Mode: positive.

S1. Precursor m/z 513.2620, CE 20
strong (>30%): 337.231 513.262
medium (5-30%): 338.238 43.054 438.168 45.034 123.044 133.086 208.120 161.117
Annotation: Ion formula probably C24H42NaO10+. Likely class: Fatty Acyls. Retention 11.2 min.
Peak formulas, by exact mass: m/z 513.262 C24H42NaO10+ precursor | m/z 337.231 C18H34NaO4+ (C6H8O6 lost) | m/z 161.117 C8H17O3+ | m/z 123.044 C7H7O2+ | m/z 45.034 C2H5O+ | m/z 43.054 C3H7+

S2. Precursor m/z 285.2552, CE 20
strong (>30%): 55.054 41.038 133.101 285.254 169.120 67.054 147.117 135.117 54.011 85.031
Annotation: Ion formula probably C21H33+. A better scan would help confirm this. The spectrum may be mixed. Retention 11.2 min.
Peak formulas, by exact mass: m/z 285.254 C21H33+ precursor | m/z 135.117 C10H15+ (C11H18 lost) | m/z 133.101 C10H13+ (C11H20 lost) | m/z 67.054 C5H7+ | m/z 55.054 C4H7+ | m/z 41.038 C3H5+

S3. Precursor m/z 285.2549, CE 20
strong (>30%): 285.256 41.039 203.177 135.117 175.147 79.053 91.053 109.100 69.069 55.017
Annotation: Ion formula probably C21H33+. Retention 11.2 min.
Peak formulas, by exact mass: m/z 285.256 C21H33+ precursor | m/z 203.177 C15H23+ (C6H10 lost) | m/z 175.147 C13H19+ (C8H14 lost) | m/z 109.100 C8H13+ (C13H20 lost) | m/z 91.053 C7H7+ (C14H26 lost) | m/z 79.053 C6H7+ | m/z 69.069 C5H9+ | m/z 41.039 C3H5+

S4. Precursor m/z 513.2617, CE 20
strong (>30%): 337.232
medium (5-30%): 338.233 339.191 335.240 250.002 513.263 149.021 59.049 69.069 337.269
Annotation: Neutral losses: C6H8O6 to 337.232. Low-mass fragments fit 59.049 C3H7O+. Retention 11.2 min.

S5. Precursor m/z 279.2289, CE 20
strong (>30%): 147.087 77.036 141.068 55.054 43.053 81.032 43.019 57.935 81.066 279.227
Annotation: Low-mass fragments fit 55.054 C4H7+. Retention 11.2 min.

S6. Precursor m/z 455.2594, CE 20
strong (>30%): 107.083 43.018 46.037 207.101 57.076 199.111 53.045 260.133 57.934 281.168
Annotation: Low-mass fragments fit 43.018 C2H3O+. Retention 11.2 min.

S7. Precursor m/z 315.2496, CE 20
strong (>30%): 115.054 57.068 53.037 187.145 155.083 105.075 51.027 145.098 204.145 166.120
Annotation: Ion formula probably C18H35O4+. A better scan would help confirm this. Some main peaks are unassigned, so the spectrum may be mixed. Retention 11.2 min.

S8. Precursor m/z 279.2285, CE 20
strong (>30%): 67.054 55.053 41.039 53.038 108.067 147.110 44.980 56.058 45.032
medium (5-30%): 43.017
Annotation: Ion formula probably C18H31O2+. A better scan would help confirm this. Retention 11.2 min.
Peak formulas, by exact mass: m/z 67.054 C5H7+ | m/z 55.053 C4H7+ | m/z 53.038 C4H5+ | m/z 45.032 C2H5O+ | m/z 43.017 C2H3O+ | m/z 41.039 C3H5+

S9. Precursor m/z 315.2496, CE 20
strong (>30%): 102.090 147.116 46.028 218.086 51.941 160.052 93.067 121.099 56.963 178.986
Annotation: Ion formula probably C18H35O4+. A better scan would help confirm this. Some main peaks are unassigned, so the spectrum may be mixed. Retention 11.2 min.

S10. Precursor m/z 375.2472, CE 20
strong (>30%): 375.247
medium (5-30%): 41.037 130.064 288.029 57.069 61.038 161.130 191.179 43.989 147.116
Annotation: Low-mass fragments fit 147.116 C11H15+, 130.064 C9H8N+. Commonly read as 130.064 (indole methylene), though other structures fit. Retention 11.2 min.

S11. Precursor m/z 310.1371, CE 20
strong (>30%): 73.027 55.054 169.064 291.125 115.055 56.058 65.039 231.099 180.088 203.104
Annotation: Low-mass fragments fit 65.039 C5H5+, 55.054 C4H7+. Retention 11.2 min.

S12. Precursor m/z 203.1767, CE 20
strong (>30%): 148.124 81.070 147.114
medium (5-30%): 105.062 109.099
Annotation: Ion formula probably C15H23+. A better scan would help confirm this. Retention 11.2 min.

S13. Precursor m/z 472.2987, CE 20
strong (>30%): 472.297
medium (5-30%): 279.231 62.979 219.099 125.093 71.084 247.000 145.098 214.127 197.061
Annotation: Unknown. Retention 11.2 min.

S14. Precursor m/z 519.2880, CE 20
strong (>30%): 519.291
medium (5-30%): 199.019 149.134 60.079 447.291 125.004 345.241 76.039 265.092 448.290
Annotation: Ion formula probably C27H44NaO8+. Retention 11.2 min.

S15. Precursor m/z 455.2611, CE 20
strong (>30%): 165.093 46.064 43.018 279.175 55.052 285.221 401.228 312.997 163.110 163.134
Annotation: Low-mass fragments fit 46.064 C2H8N+, 43.018 C2H3O+. Retention 11.2 min.

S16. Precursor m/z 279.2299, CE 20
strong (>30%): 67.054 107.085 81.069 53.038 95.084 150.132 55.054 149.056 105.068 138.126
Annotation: Low-mass fragments fit 107.085 C8H11+, 81.069 C6H9+, 67.054 C5H7+, 55.054 C4H7+, 53.038 C4H5+. Retention 11.2 min.

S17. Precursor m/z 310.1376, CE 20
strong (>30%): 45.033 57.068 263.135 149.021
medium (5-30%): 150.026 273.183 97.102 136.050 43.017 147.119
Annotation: Ion formula probably C17H21NNaO3+. This ion alone may not settle the call. Retention 11.2 min.

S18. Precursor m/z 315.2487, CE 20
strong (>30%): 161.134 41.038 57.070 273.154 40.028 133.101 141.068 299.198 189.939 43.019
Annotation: Ion formula probably C18H35O4+. A better scan would help confirm this. Some main peaks are unassigned, so the spectrum may be mixed. Retention 11.2 min.

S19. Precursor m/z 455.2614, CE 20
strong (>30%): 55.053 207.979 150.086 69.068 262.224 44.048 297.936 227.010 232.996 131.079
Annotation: No confident match or formula. Retention 11.2 min.

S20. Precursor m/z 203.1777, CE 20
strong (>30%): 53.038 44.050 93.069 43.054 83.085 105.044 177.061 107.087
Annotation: Ion formula probably C15H23+. Retention 11.2 min.
Peak formulas, by exact mass: m/z 93.069 C7H9+ (C8H14 lost) | m/z 83.085 C6H11+ (C9H12 lost) | m/z 53.038 C4H5+ (C11H18 lost) | m/z 43.054 C3H7+ (C12H16 lost)

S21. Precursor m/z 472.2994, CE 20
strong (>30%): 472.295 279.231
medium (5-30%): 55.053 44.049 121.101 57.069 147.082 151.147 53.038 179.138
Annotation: Low-mass fragments fit 151.147 C11H19+, 121.101 C9H13+, 55.053 C4H7+, 53.038 C4H5+, 44.049 C2H6N+. Retention 11.2 min.

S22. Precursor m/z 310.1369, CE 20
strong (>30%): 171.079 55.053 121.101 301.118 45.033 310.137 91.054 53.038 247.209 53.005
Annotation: Low-mass fragments fit 91.054 C7H7+, 53.038 C4H5+, 45.033 C2H5O+. Commonly read as 91.054 (benzyl or tropylium), though other structures fit. Retention 11.2 min.

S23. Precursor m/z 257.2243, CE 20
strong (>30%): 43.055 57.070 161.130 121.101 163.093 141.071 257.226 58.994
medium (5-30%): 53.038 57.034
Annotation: Low-mass fragments fit 57.070 C4H9+, 57.034 C3H5O+, 53.038 C4H5+. Retention 11.2 min.

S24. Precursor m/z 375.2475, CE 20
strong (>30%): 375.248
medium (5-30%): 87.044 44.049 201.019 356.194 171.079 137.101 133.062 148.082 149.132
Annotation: Low-mass fragments fit 171.079 C12H11O+, 149.132 C11H17+, 44.049 C2H6N+. Retention 11.2 min.

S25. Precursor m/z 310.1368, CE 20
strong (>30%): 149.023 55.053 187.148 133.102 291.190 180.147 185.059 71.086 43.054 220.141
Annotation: Low-mass fragments fit 43.054 C3H7+. Retention 11.2 min.

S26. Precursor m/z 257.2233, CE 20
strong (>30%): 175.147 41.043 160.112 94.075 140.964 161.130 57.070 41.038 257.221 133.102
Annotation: Low-mass fragments fit 57.070 C4H9+, 41.038 C3H5+. Retention 11.3 min.

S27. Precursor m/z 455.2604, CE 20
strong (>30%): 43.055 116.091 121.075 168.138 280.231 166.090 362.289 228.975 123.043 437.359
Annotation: Low-mass fragments fit 123.043 C7H7O2+, 121.075 C7H9N2+. Retention 11.3 min.

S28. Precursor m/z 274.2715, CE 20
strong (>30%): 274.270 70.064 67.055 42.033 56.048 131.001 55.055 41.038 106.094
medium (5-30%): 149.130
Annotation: Low-mass fragments fit 70.064 C4H8N+, 42.033 C2H4N+, 41.038 C3H5+. Commonly read as 70.064 (proline immonium), though other structures fit. Retention 11.3 min.

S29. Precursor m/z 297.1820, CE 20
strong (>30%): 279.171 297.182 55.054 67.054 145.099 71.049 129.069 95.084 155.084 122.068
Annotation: Ion formula probably C20H25O2+. Retention 11.3 min.

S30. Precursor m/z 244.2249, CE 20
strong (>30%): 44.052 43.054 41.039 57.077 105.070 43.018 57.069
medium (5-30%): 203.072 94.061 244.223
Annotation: Ion formula probably C14H30NO2+. A better scan would help confirm this. Retention 11.3 min.
Peak formulas, by exact mass: m/z 244.223 C14H30NO2+ precursor | m/z 105.070 C8H9+ (C6H21NO2 lost) | m/z 57.069 C4H9+ (C10H21NO2 lost) | m/z 43.054 C3H7+ | m/z 43.018 C2H3O+ | m/z 41.039 C3H5+

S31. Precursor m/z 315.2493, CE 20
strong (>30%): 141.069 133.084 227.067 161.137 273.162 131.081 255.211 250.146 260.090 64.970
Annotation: Ion formula probably C18H35O4+. A better scan would help confirm this. Some main peaks are unassigned, so the spectrum may be mixed. Retention 11.3 min.

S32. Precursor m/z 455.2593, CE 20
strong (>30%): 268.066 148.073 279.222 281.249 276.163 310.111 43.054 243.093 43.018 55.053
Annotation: Low-mass fragments fit 43.054 C3H7+, 43.018 C2H3O+. Retention 11.3 min.

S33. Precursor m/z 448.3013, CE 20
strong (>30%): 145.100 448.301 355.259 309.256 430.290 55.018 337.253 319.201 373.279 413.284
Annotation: Low-mass fragments fit 55.018 C3H3O+. Retention 11.3 min.

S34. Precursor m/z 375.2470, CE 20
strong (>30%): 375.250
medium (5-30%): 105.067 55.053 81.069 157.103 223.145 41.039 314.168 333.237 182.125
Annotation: Neutral losses: C2H2O to 333.237. Low-mass fragments fit 55.053 C4H7+. Retention 11.3 min.

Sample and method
Organism or sample type: Homo sapiens
Mass spectrometer: Bruker TIMS tof MS
Material: urine
Extract: FASP residue (concentrate)
Sample: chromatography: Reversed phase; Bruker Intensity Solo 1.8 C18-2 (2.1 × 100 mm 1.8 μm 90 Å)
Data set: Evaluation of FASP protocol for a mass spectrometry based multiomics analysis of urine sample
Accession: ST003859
